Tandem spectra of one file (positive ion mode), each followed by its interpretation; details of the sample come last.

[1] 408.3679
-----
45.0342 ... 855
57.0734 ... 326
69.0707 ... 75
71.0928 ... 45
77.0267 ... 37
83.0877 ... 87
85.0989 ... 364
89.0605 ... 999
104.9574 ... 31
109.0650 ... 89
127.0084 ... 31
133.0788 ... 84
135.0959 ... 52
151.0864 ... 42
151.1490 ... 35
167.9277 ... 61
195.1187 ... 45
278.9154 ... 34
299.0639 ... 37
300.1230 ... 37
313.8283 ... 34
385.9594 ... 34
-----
Fragment formulas: 109.0650 C7H9O+, 45.0342 C2H5O+. Ion formula probably C22H50NO5+. Eluted at 2.9 min.

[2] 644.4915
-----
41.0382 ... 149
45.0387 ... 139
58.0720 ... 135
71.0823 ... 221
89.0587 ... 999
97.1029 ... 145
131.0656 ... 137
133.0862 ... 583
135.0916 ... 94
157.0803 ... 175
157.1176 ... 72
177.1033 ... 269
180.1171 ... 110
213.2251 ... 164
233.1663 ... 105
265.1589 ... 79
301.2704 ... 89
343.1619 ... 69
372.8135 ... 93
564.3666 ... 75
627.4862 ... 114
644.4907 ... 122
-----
Low-mass fragments fit 133.0862 C6H13O3+, 89.0587 C4H9O2+, 41.0382 C3H5+. Eluted at 2.0 min.

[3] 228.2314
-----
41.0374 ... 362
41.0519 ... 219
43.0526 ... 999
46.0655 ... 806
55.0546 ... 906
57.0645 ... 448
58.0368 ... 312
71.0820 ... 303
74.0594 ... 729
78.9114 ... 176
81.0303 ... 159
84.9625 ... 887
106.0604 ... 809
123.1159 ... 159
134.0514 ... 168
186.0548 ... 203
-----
Low-mass fragments fit 74.0594 C3H8NO+, 55.0546 C4H7+, 46.0655 C2H8N+. Eluted at 1.7 min.

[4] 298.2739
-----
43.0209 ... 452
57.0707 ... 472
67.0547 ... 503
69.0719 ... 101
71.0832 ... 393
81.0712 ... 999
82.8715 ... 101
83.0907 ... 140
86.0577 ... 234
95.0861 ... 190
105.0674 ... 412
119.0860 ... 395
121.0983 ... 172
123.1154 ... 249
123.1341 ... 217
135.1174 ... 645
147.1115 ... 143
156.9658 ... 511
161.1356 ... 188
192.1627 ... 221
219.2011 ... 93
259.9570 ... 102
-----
Assigned ions: 123.1154 C9H15+, 119.0860 C9H11+, 67.0547 C5H7+. Composition C18H36NO2+; not identified further. Eluted at 1.6 min.

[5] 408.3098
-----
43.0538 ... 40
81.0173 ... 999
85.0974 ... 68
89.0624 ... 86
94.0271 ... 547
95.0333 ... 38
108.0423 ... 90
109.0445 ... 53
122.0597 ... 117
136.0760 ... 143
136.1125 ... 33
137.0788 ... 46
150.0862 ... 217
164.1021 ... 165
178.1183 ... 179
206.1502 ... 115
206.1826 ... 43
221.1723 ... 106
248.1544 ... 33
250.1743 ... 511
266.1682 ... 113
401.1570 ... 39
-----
Low-mass fragments fit 136.0760 C8H10NO+, 122.0597 C7H8NO+. Eluted at 2.9 min.

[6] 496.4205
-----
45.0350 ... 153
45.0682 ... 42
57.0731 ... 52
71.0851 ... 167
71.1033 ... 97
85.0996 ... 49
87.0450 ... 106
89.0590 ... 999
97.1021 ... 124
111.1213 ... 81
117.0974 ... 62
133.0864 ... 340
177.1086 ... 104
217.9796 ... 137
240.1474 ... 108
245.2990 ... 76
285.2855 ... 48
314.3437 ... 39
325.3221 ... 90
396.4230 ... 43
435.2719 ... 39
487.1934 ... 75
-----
C26H58NO7+; most likely C26H54O7 as [M+NH4]+. No structure assigned. Eluted at 2.8 min.
Ranked candidates for C26H54O7 [M+NH4]+: 3,6,9,12,15,18-Hexaoxadotriacontan-1-ol, CCCCCCCCCCCCCCOCCOCCOCCOCCOCCOCCO, p=0.38; CCCCCCCOCCOCCOCCOCCOCCOCCOCCCCCCC, p=0.10; CCCCCCCCCCCCCCOCOCCCOCCOCCOCCOCCO, p=0.04; CCCCCCCCOCCOCCOCCOCCOCCOCCOCCCCCC, p=0.04; something else, p=0.44

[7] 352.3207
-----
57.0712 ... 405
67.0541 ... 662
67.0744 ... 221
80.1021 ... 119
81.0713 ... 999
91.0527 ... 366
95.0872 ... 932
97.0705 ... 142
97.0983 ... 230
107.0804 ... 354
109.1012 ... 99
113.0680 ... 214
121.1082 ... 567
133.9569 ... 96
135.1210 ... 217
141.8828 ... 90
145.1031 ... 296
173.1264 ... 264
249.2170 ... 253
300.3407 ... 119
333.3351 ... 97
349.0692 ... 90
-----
Assigned ions: 109.1012 C8H13+, 67.0541 C5H7+. Ion formula probably C22H42NO2+. Some main peaks are unassigned, so the spectrum may be mixed. Eluted at 2.4 min.

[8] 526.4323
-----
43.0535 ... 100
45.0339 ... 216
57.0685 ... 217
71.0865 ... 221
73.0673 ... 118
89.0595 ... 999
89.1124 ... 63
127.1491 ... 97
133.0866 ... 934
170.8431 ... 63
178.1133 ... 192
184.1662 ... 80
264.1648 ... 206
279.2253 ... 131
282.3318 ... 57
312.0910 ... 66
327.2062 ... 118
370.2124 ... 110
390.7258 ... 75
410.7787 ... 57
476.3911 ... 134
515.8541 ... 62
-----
Main product ions: 476.3911 C26H54NO6+, 45.0339 C2H5O+, 43.0535 C3H7+. C27H60NO8+; most likely C27H56O8 as [M+NH4]+. No structure assigned. Eluted at 2.3 min.

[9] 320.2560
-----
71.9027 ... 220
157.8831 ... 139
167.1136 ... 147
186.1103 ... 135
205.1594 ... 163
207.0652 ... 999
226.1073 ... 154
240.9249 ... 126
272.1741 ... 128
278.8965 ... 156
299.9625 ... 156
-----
Composition C18H35NNaO2+; not identified further. This ion alone may not settle the call. Some main peaks are unassigned, so the spectrum may be mixed. Eluted at 1.6 min.

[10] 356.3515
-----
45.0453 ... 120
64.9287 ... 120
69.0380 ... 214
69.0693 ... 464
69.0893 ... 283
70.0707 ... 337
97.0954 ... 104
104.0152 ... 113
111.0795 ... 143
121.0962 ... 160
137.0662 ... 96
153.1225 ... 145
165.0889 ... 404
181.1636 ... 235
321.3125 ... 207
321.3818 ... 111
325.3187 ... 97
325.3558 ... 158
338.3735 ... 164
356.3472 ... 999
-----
Precursor loses H2O + NH3 to 321.3125. Low-mass fragments fit 121.0962 C4H13N2O2+, 69.0693 C5H9+. Eluted at 2.5 min.

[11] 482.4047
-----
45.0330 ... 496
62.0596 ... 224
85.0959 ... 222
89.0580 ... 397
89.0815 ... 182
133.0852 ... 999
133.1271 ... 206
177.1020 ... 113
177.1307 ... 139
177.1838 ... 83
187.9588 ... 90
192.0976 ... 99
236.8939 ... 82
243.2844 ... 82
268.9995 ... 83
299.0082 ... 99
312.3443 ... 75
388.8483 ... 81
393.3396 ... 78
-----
Low-mass fragments fit 62.0596 C2H8NO+, 45.0330 C2H5O+. Eluted at 2.4 min.

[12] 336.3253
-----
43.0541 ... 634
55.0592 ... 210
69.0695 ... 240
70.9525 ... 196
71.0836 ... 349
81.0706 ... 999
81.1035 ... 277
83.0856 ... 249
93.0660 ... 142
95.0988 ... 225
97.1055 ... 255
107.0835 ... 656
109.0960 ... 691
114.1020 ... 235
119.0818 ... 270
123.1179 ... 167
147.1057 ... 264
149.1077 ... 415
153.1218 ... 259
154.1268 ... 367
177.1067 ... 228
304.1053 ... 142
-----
Ion formula probably C22H42NO+. This ion alone may not settle the call. Some main peaks are unassigned, so the spectrum may be mixed. Eluted at 2.7 min.

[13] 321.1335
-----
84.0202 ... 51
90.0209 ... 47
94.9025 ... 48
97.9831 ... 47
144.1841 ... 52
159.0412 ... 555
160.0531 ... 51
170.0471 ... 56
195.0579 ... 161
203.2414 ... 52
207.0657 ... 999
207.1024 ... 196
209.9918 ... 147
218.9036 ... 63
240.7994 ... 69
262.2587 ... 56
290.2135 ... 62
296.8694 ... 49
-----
Composition C17H21O6+; not identified further. Eluted at 1.6 min.

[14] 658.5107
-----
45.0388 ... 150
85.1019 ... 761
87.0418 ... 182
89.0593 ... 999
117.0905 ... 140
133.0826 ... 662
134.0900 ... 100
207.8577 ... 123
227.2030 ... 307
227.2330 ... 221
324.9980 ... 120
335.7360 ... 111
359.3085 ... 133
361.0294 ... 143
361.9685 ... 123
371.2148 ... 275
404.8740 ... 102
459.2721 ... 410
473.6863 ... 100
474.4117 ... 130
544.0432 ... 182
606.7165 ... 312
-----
Peaks explained: 117.0905 C6H13O2+, 89.0593 C4H9O2+. Ion formula probably C33H72NO11+. Eluted at 2.3 min.

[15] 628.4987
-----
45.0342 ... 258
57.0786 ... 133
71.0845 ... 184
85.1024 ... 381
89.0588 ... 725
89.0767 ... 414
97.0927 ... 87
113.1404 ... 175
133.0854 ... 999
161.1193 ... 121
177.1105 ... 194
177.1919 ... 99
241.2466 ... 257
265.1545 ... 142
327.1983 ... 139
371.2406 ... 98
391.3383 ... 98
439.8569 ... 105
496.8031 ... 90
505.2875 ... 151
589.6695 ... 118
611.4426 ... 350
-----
Main product ions: 177.1105 C8H17O4+, 133.0854 C6H13O3+, 89.0588 C4H9O2+, 45.0342 C2H5O+. C32H70NO10+; most likely C32H66O10 as [M+NH4]+. No structure assigned. Eluted at 2.8 min.
Ranked candidates for C32H66O10 [M+NH4]+: CCCCCCCCCCCCCCOCCOCCOCCOCCOCCOCCOCCOCCOCCO, p=0.30; CCCCCCCCOCCOCCOCCOCCOCCOCCOCCOCCOCCOCCCCCC, p=0.09; something else, p=0.61

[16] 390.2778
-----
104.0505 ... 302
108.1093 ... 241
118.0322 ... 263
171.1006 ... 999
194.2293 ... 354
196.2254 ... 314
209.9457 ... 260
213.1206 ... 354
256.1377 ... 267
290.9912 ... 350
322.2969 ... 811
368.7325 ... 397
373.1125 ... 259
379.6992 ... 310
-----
Ion formula probably C22H41KNO2+. This ion alone may not settle the call. Some main peaks are unassigned, so the spectrum may be mixed. Eluted at 2.3 min.

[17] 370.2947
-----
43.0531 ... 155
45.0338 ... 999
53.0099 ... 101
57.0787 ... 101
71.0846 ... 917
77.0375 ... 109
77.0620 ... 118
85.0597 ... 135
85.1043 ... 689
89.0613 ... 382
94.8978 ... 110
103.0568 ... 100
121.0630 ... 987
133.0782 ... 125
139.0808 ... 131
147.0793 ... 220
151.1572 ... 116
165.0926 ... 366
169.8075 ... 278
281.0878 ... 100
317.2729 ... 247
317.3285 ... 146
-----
Assigned ions: 147.0793 C10H11O+, 71.0846 C5H11+, 45.0338 C2H5O+. Composition C21H40NO4+; not identified further. Some main peaks are unassigned, so the spectrum may be mixed. Eluted at 1.7 min.

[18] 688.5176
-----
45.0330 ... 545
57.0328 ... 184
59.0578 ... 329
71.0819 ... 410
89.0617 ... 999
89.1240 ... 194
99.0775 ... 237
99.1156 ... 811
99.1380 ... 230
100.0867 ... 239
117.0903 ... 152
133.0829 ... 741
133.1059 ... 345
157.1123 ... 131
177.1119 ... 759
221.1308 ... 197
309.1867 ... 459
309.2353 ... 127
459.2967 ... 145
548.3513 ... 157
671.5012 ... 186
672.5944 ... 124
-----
Assigned ions: 221.1308 C17H17+, 177.1119 C8H17O4+, 117.0903 C6H13O2+, 99.1156 C7H15+, 57.0328 C3H5O+, 45.0330 C2H5O+. C34H74NO12+; most likely C34H70O12 as [M+NH4]+. No structure assigned. Some main peaks are unassigned, so the spectrum may be mixed. Eluted at 2.0 min.

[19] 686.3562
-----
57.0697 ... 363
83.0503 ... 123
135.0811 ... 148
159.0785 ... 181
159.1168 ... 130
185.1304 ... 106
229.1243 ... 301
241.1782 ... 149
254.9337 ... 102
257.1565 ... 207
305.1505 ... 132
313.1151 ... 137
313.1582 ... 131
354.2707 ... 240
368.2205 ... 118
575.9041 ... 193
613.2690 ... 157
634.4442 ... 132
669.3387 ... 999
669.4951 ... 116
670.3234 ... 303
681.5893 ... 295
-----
Low-mass fragments fit 159.1168 C12H15+, 57.0697 C4H9+. Eluted at 2.7 min.

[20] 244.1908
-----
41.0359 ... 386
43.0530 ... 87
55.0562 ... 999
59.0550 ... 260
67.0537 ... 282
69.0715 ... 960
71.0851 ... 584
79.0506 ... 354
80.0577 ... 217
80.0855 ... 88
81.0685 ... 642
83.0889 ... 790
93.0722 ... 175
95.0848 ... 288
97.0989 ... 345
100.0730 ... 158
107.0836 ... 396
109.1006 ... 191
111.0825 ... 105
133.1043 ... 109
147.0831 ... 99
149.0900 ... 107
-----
Ion formula probably C13H26NO3+. This ion alone may not settle the call. Some main peaks are unassigned, so the spectrum may be mixed. Eluted at 3.1 min.

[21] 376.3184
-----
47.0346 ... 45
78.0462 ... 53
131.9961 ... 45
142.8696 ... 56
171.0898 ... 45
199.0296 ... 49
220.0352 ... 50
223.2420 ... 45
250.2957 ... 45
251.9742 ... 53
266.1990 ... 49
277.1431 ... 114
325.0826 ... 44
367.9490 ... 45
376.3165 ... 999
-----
Ion formula probably C22H43NNaO2+. This ion alone may not settle the call. Eluted at 2.5 min.

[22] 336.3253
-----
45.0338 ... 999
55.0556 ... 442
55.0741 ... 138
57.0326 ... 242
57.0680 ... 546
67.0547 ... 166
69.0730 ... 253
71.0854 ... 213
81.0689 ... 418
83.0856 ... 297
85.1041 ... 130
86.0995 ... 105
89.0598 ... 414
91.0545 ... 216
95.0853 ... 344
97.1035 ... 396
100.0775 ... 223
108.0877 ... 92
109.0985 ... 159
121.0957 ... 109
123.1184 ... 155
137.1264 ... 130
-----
Ion formula probably C22H42NO+. The call may need more than this one scan. Eluted at 2.1 min.

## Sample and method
Preparation in this study: Urine frozen at -80 C; analysed by Q-TOF LC-MS/MS in positive mode; pooled group samples injected at two volumes.
This injection: run type: pooled QC; method: Q-TOF LC-MS/MS positive mode
Data set: Metabolomics Workbench ST000329 - GNPS - Minimal change disease and focal segmental sclerosis in urine
MassIVE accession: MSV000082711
